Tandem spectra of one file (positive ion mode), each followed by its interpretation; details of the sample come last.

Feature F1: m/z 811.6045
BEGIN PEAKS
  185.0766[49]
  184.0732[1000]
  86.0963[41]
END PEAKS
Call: Probably PC 38:4, C46H84NO8P, as [M+H]+. What was isolated is the M+1 isotope of that ion. Confidence 0.87.

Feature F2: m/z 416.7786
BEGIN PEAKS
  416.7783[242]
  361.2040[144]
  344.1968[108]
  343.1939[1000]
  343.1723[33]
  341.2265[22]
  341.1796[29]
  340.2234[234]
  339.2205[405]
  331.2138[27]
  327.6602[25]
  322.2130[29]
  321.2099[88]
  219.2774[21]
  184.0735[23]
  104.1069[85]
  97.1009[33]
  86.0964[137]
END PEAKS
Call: Low-mass fragments fit 104.1069 C5H14NO+, 86.0964 C5H12N+. No formula scored well. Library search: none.

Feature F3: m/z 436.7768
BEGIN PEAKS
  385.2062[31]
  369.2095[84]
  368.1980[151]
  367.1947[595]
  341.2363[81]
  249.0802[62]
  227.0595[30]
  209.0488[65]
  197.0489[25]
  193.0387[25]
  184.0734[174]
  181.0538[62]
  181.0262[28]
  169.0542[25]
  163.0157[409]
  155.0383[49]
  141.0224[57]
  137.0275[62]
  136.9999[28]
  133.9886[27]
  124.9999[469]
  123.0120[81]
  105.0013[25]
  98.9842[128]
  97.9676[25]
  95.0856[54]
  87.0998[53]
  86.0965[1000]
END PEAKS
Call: Low-mass fragments fit 95.0856 C7H11+, 86.0965 C5H12N+. No formula scored well. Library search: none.
